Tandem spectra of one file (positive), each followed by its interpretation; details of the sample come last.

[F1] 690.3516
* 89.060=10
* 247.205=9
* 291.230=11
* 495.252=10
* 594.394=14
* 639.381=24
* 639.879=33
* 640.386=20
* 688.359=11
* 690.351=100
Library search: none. No confident formula. Low-mass fragments fit 89.060 C4H9O2+. tR 6.9 min.

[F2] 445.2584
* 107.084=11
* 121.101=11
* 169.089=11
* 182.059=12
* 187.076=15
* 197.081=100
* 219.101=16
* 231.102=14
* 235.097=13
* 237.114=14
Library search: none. No confident formula. Low-mass fragments fit 121.101 C9H13+. tR 7.3 min.

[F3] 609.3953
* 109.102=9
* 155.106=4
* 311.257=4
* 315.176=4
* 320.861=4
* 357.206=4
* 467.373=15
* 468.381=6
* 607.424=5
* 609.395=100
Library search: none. No confident formula. Low-mass fragments fit 109.102 C8H13+. tR 7.4 min.

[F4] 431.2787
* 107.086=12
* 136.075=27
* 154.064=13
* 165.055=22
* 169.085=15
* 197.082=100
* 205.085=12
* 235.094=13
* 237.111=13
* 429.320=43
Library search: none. No confident formula. Low-mass fragments fit 107.086 C8H11+. tR 7.4 min.

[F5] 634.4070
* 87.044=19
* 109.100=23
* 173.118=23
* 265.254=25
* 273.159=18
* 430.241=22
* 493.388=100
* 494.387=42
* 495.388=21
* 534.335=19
Best ion formula, uncertain: C32H61NO9P+. tR 7.6 min.

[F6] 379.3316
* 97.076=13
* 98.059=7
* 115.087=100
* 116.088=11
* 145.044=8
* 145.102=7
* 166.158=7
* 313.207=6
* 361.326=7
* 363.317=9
Ion C23H43N2O2+, likely [M+H]+ of C23H42N2O2; structure open. Confidence 0.72. tR 7.7 min.

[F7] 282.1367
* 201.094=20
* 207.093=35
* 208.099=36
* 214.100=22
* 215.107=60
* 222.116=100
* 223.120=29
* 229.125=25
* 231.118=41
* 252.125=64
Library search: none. Candidate ion formulas, none certain: C14H21ClN3O+, score 0.09. Neutral losses: CH2O to 252.125, C2H4O2 to 222.116. tR 7.8 min.

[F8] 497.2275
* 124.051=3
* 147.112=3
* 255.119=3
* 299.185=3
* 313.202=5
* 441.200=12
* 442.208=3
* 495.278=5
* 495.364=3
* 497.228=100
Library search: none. No confident formula. Low-mass fragments fit 147.112 C6H15N2O2+. tR 7.9 min.

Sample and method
Listed for the study as a whole: Staphylococcus aureus, Staphylococcus haemolyticus, Acinetobacter pittii, Pantoea conspicua
Mass spectrometer: maXis
Preparation in this study: 50% MeOH extraction of bacterial isolates; C18 reversed-phase UHPLC, Bruker maXis Impact QTOF, positive mode LC-MS/MS, 5 uL injection.
Sample metadata: material: bacterial isolate extract; method: C18 reversed phase, positive mode, maXis Impact; extract: 50% methanol
Dataset: Metabolome vs Metagenome Project
